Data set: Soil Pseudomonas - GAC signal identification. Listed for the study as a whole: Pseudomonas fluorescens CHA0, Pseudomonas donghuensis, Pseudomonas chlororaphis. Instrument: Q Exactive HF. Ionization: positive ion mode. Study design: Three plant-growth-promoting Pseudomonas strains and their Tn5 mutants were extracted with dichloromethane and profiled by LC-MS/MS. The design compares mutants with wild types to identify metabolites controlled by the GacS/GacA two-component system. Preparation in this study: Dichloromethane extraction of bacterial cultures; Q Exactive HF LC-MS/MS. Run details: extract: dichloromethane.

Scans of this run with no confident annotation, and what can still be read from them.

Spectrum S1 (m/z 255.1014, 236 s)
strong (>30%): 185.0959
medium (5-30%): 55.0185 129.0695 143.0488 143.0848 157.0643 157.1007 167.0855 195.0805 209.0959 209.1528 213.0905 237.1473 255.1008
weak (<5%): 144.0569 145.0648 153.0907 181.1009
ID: Likely formula C16H14O3 ([M+H]+, ion C16H15O3+). Estimated probability 0.72.
Peaks: 55.0185 C3H3O+; 129.0695 C10H9+; 143.0488 C10H7O+; 143.0848 C11H11+; 145.0648 C10H9O+; 157.0643 C11H9O+ loss of C5H6O2; 157.1007 C12H13+ loss of C4H2O3; 167.0855 C13H11+ loss of C3H4O3; 181.1009 C14H13+ loss of C2H2O3; 185.0959 C13H13O+ loss of C3H2O2; 195.0805 C14H11O+ loss of C2H4O2; 209.0959 C15H13O+ loss of CH2O2; 213.0905 C14H13O2+ loss of C2H2O; 255.1008 C16H15O3+ precursor

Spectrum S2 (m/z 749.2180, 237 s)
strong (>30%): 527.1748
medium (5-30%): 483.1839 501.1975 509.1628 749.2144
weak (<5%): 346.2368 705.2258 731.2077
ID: Formula candidates: C37H37N2O15+, score 0.73. Top candidate: [M+H]+ of C37H36N2O15.

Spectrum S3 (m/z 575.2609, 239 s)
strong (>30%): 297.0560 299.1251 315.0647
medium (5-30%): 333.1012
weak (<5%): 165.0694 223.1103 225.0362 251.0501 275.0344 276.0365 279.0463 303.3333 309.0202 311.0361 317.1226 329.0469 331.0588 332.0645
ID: Tentative composition C32H40NaO8+. Estimated probability 0.59.
Peaks: 299.1251 C16H20NaO4+; 315.0647 C20H11O4+; 317.1226 C14H21O8+
